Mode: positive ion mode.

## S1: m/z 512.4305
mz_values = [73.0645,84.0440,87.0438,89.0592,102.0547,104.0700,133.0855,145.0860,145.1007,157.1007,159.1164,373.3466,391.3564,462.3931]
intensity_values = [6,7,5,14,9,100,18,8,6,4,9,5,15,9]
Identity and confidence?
C30H58NO5+; most likely C30H57NO5 as [M+H]+. No structure assigned. Retention 10.7 min.
Peak formulas, by exact mass: 462.3931: C29H52NO3+; 159.1164: C12H15+; 157.1007: C12H13+; 145.1007: C11H13+; 145.0860: C7H13O3+; 104.0700: C4H10NO2+; 102.0547: C4H8NO2+; 87.0438: C4H7O2+; 84.0440: C4H6NO+; 73.0645: C4H9O+

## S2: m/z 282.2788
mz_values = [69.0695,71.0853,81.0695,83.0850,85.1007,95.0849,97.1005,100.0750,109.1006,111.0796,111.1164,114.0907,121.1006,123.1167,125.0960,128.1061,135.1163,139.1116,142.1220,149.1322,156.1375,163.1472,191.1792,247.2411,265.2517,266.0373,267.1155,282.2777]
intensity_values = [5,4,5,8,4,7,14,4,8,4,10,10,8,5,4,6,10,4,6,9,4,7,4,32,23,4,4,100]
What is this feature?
Tentatively the lipid FA 18:1 amide (C18H35NO, [M+H]+). Retention 10.7 min.
Peak formulas, by exact mass: 282.2777: precursor; 265.2517: C18H33O+; 247.2411: C18H31+; 156.1375: C9H18NO+; 149.1322: C11H17+; 142.1220: C8H16NO+; 139.1116: C9H15O+; 135.1163: C10H15+; 128.1061: C7H14NO+; 125.0960: C8H13O+; 123.1167: C9H15+; 121.1006: C9H13+; 114.0907: C6H12NO+; 111.1164: C8H15+; 111.0796: C7H11O+; 109.1006: C8H13+; 100.0750: C5H10NO+; 97.1005: C7H13+; 95.0849: C7H11+; 85.1007: C6H13+; 83.0850: C6H11+; 81.0695: C6H9+; 71.0853: C5H11+; 69.0695: C5H9+

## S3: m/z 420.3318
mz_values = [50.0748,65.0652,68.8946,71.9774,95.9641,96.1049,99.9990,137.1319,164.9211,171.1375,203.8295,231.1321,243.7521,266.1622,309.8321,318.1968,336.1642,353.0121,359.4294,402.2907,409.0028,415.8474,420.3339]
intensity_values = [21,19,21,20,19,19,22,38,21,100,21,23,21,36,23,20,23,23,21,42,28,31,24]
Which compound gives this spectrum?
Ion formula probably C22H46NO6+. A better scan would help confirm this. Retention 10.7 min.

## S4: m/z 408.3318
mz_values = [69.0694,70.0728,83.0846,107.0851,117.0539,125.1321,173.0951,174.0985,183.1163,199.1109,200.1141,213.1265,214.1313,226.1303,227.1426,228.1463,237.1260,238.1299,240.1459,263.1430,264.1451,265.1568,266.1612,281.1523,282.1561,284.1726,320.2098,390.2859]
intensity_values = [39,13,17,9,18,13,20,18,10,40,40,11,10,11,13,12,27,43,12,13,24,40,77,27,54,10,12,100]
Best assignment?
Composition C21H46NO6+; not identified further. A better scan would help confirm this. Retention 10.7 min.

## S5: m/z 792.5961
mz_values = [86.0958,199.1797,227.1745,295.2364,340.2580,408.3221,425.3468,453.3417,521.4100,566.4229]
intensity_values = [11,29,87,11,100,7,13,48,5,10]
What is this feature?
Ion formula probably C42H78N7O7+. Retention 10.7 min.
Structure candidates for C42H77N7O7 [M+H]+, most likely first: 0.14 CC(C)CC1NC(=O)C(CC(C)C)NC(=O)C(CC(C)C)NC(=O)C(CC(C)C)NC(=O)C(CC(C)C)NC(=O)C(CC(C)C)NC(=O)C(CC(C)C)NC1=O (in silico); 0.86 none of these
Peak formulas, by exact mass: 453.3417: C24H45N4O4+; 425.3468: C23H45N4O3+; 340.2580: C18H34N3O3+; 295.2364: C17H31N2O2+; 227.1745: C12H23N2O2+; 199.1797: C11H23N2O+; 86.0958: C5H12N+

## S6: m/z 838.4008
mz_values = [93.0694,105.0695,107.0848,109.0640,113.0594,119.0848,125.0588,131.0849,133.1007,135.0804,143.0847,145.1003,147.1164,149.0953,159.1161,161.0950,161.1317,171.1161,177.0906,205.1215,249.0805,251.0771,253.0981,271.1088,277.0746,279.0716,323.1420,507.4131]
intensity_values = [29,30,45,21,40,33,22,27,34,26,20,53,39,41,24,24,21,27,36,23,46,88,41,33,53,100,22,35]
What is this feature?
By mass alone: 171.1161 C13H15+, 161.1317 C12H17+, 161.0950 C11H13O+, 159.1161 C12H15+, 149.0953 C10H13O+, 147.1164 C11H15+, 145.1003 C11H13+, 143.0847 C11H11+, 133.1007 C10H13+, 131.0849 C10H11+, 125.0588 C7H9O2+, 119.0848 C9H11+, 113.0594 C6H9O2+, 109.0640 C7H9O+, 107.0848 C8H11+, 105.0695 C8H9+, 93.0694 C7H9+. Formula: undetermined. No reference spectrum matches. Retention 10.8 min.

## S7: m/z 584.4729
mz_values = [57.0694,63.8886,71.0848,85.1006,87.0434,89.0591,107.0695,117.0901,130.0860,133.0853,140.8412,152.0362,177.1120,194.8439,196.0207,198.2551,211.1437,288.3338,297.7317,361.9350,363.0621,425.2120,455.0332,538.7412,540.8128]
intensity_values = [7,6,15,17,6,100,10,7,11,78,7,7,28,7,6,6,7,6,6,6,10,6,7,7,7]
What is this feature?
Tentatively CCCCCCCCCCCCCCOCCOCCOCCOCCOCCOCCOCCOCCO or a related isomer (C30H62O9, [M+NH4]+). Likely class: Organooxygen compounds. Retention 10.8 min.
Structure candidates for C30H62O9 [M+NH4]+, most likely first: 0.56 CCCCCCCCCCCCCCOCCOCCOCCOCCOCCOCCOCCOCCO; 0.44 none of these
Peak formulas, by exact mass: 177.1120: C8H17O4+; 133.0853: C6H13O3+; 117.0901: C6H13O2+; 107.0695: C4H11O3+; 89.0591: C4H9O2+; 87.0434: C4H7O2+; 85.1006: C6H13+; 71.0848: C5H11+; 57.0694: C4H9+

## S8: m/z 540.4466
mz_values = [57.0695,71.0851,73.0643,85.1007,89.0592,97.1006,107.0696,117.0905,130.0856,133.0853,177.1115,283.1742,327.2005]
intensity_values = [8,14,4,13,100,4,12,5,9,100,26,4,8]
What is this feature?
Tentatively CCCCCCCCCCCCCCOCCOCCOCCOCCOCCOCCOCCO or a related isomer (C28H58O8, [M+NH4]+). Retention 10.8 min.
Structure candidates for C28H58O8 [M+NH4]+, most likely first: 0.54 CCCCCCCCCCCCCCOCCOCCOCCOCCOCCOCCOCCO; 0.46 none of these
Peak formulas, by exact mass: 327.2005: C14H31O8+; 283.1742: C12H27O7+; 117.0905: C6H13O2+; 107.0696: C4H11O3+; 97.1006: C7H13+; 85.1007: C6H13+; 73.0643: C4H9O+; 71.0851: C5H11+; 57.0695: C4H9+

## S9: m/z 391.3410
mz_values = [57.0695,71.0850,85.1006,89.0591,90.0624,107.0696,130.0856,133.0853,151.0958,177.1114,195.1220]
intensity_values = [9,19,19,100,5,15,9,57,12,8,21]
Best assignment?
Tentatively 2-[2-[2-(2-tetradecoxyethoxy)ethoxy]ethoxy]ethanol, CCCCCCCCCCCCCCOCCOCCOCCOCCO or a related isomer (C22H46O5, [M+H]+). Likely class: Organooxygen compounds. Retention 10.8 min.
Structure candidates for C22H46O5 [M+H]+, most likely first: 0.64 2-[2-[2-(2-tetradecoxyethoxy)ethoxy]ethoxy]ethanol, CCCCCCCCCCCCCCOCCOCCOCCOCCO; 0.36 none of these
Peak formulas, by exact mass: 195.1220: C8H19O5+; 151.0958: C6H15O4+; 107.0696: C4H11O3+; 85.1006: C6H13+; 71.0850: C5H11+; 57.0695: C4H9+

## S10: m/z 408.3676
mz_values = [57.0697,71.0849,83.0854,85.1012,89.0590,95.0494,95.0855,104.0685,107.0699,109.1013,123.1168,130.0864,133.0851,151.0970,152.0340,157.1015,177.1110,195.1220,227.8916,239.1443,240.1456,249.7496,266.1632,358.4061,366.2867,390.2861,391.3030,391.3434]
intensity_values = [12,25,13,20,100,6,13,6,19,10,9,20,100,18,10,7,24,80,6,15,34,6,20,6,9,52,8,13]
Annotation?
Ion formula probably C22H50NO5+. Retention 10.8 min.
Peak formulas, by exact mass: 195.1220: C8H19O5+; 123.1168: C9H15+; 109.1013: C8H13+; 107.0699: C4H11O3+; 95.0855: C7H11+; 95.0494: C6H7O+; 85.1012: C6H13+; 83.0854: C6H11+; 71.0849: C5H11+; 57.0697: C4H9+

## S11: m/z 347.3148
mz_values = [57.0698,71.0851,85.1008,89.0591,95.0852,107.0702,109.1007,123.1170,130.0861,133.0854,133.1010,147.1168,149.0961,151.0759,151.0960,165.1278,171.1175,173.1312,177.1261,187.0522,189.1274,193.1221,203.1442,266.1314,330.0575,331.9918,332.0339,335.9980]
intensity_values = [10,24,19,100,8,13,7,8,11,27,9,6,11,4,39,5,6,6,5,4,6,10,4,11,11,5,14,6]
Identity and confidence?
[M+H]+ of C20H42O4; probably 2-[2-(2-tetradecoxyethoxy)ethoxy]ethanol, CCCCCCCCCCCCCCOCCOCCOCCO or a near isomer. Likely class: Organooxygen compounds. Retention 10.9 min.
Structure candidates for C20H42O4 [M+H]+, most likely first: 0.71 2-[2-(2-tetradecoxyethoxy)ethoxy]ethanol, CCCCCCCCCCCCCCOCCOCCOCCO; 0.29 none of these
Peak formulas, by exact mass: 151.0960: C6H15O4+; 147.1168: C11H15+; 133.1010: C10H13+; 123.1170: C9H15+; 109.1007: C8H13+; 107.0702: C4H11O3+; 95.0852: C7H11+; 85.1008: C6H13+; 71.0851: C5H11+; 57.0698: C4H9+

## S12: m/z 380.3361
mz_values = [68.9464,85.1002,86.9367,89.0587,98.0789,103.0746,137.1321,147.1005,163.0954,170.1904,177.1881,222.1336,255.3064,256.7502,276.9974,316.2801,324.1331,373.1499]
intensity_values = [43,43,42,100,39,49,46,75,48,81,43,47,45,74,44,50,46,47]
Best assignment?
Composition C20H46NO5+; not identified further. A better scan would help confirm this. Retention 10.9 min.

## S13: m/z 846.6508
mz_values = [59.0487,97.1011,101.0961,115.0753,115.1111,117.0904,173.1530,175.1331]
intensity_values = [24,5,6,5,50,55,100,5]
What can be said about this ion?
C43H92NO14+; most likely C43H88O14 as [M+NH4]+. No structure assigned. Retention 11.0 min.
Structure candidates for C43H88O14 [M+NH4]+, most likely first: 0.17 CCCCOCC(C)OCC(C)OCC(C)OCC(C)OCC(C)OCC(C)OCC(C)OCC(C)OCC(C)OCC(C)OCC(C)OCC(C)OCC(C)O (in silico); 0.09 CCCCOC(C)COC(C)COC(C)COC(C)COC(C)COC(C)COC(C)COC(C)COC(C)COC(C)COC(C)COC(C)COC(C)CO; 0.74 none of these
Peak formulas, by exact mass: 173.1530: C10H21O2+; 117.0904: C6H13O2+; 115.1111: C7H15O+; 115.0753: C6H11O2+; 101.0961: C6H13O+; 97.1011: C7H13+; 59.0487: C3H7O+

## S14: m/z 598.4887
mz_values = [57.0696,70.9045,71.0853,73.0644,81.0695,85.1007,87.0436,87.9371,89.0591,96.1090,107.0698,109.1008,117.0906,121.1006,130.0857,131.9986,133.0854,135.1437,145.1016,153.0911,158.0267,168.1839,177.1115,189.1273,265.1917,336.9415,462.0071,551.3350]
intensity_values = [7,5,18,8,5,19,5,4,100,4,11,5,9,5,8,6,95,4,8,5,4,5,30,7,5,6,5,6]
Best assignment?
Tentatively CCCCCCCCCCCCCCCOCCOCCOCCOCCOCCOCCOCCOCCO or a related isomer (C31H64O9, [M+NH4]+). Likely class: Organooxygen compounds. Retention 11.0 min.
Structure candidates for C31H64O9 [M+NH4]+, most likely first: 0.60 CCCCCCCCCCCCCCCOCCOCCOCCOCCOCCOCCOCCOCCO; 0.40 none of these
Peak formulas, by exact mass: 189.1273: C13H17O+; 153.0911: C9H13O2+; 121.1006: C9H13+; 117.0906: C6H13O2+; 109.1008: C8H13+; 107.0698: C4H11O3+; 87.0436: C4H7O2+; 85.1007: C6H13+; 81.0695: C6H9+; 73.0644: C4H9O+; 71.0853: C5H11+; 57.0696: C4H9+

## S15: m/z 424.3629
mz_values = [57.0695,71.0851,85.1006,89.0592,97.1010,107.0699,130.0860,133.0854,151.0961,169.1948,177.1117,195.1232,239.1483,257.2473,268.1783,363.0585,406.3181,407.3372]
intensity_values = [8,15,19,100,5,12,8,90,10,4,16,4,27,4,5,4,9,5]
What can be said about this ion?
Tentatively Laureth-5, CCCCCCCCCCCCOCCOCCOCCOCCOCCO or a related isomer (C22H46O6, [M+NH4]+). Likely class: Organooxygen compounds. Retention 11.0 min.
Structure candidates for C22H46O6 [M+NH4]+, most likely first: 0.60 Laureth-5, CCCCCCCCCCCCOCCOCCOCCOCCOCCO; 0.07 CCCCCC(C)CCCCCOCCOCCOCCOCCOCCO; 0.06 CCCCCCCCC(C)CCOCCOCCOCCOCCOCCO; 0.03 CCCCCCC(C)CCCCOCCOCCOCCOCCOCCO; 0.24 none of these
Peak formulas, by exact mass: 239.1483: C10H23O6+; 169.1948: C12H25+; 151.0961: C6H15O4+; 107.0699: C4H11O3+; 97.1010: C7H13+; 85.1006: C6H13+; 71.0851: C5H11+; 57.0695: C4H9+

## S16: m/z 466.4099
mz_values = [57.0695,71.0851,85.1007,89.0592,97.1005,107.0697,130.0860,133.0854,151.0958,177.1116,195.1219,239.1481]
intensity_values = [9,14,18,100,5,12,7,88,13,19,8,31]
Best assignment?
Tentatively CCCCCCCCCCCCCCCOCCOCCOCCOCCOCCO or a related isomer (C25H52O6, [M+NH4]+). Retention 11.0 min.
Structure candidates for C25H52O6 [M+NH4]+, most likely first: 0.52 CCCCCCCCCCCCCCCOCCOCCOCCOCCOCCO; 0.48 none of these
Peak formulas, by exact mass: 239.1481: C10H23O6+; 195.1219: C8H19O5+; 151.0958: C6H15O4+; 107.0697: C4H11O3+; 97.1005: C7H13+; 85.1007: C6H13+; 71.0851: C5H11+; 57.0695: C4H9+

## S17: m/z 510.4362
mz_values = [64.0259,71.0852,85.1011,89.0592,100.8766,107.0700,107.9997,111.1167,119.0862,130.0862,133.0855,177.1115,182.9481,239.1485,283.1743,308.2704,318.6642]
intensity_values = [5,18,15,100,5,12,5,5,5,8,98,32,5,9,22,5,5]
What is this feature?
Tentatively CCCCCCCCCCCCCCCOCCOCCOCCOCCOCCOCCO or a related isomer (C27H56O7, [M+NH4]+). Retention 11.0 min.
Structure candidates for C27H56O7 [M+NH4]+, most likely first: 0.62 CCCCCCCCCCCCCCCOCCOCCOCCOCCOCCOCCO; 0.38 none of these
Peak formulas, by exact mass: 283.1743: C12H27O7+; 239.1485: C10H23O6+; 111.1167: C8H15+; 107.0700: C4H11O3+; 85.1011: C6H13+; 71.0852: C5H11+

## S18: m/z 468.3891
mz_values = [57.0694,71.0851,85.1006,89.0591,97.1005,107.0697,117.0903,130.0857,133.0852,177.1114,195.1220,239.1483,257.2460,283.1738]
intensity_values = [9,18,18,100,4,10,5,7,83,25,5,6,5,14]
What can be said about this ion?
C24H54NO7+; most likely C24H50O7 as [M+NH4]+. No structure assigned. Likely class: Organooxygen compounds. Retention 11.1 min.
Structure candidates for C24H50O7 [M+NH4]+, most likely first: 0.33 Hexaethylene glycol monododecyl ether, CCCCCCCCCCCCOCCOCCOCCOCCOCCOCCO; 0.05 CCCCCCCCCCC(C)OCCOCCOCCOCCOCCOCCO (in silico); 0.62 none of these
Peak formulas, by exact mass: 283.1738: C12H27O7+; 257.2460: C16H33O2+; 239.1483: C10H23O6+; 195.1220: C8H19O5+; 117.0903: C6H13O2+; 107.0697: C4H11O3+; 97.1005: C7H13+; 85.1006: C6H13+; 71.0851: C5H11+; 57.0694: C4H9+

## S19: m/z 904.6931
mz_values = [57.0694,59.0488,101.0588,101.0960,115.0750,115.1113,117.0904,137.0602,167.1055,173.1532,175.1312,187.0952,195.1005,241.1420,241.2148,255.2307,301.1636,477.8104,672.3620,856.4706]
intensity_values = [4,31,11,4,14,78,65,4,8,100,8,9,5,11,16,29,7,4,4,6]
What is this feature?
Ion formula probably C46H98NO15+. Retention 11.1 min.
Structure candidates for C46H94O15 [M+NH4]+, most likely first: 0.38 CCCCOCC(C)OCC(C)OCC(C)OCC(C)OCC(C)OCC(C)OCC(C)OCC(C)OCC(C)OCC(C)OCC(C)OCC(C)OCC(C)OCC(C)O; 0.11 CCCCOC(C)COC(C)COC(C)COC(C)COC(C)COC(C)COC(C)COC(C)COC(C)COC(C)COC(C)COC(C)COC(C)COC(C)CO; 0.51 none of these
Peak formulas, by exact mass: 301.1636: C15H25O6+; 255.2307: C16H31O2+; 241.2148: C15H29O2+; 241.1420: C13H21O4+; 195.1005: C11H15O3+; 187.0952: C9H15O4+; 175.1312: C9H19O3+; 173.1532: C10H21O2+; 167.1055: C10H15O2+; 117.0904: C6H13O2+; 115.1113: C7H15O+; 115.0750: C6H11O2+; 101.0960: C6H13O+; 101.0588: C5H9O2+; 59.0488: C3H7O+; 57.0694: C4H9+

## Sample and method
Source given for the study: environmental samples
Acquired on: LTQ Orbitrap Elite
Study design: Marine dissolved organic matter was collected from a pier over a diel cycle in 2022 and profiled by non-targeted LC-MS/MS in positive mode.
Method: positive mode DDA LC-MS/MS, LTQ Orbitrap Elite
Setting: coastal pier, diel sampling
Material: seawater dissolved organic matter
Extract: PPL solid-phase extraction
Data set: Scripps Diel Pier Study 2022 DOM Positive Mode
Keywords: DOM, Non-targeted LC-MS/MS, marine, diel
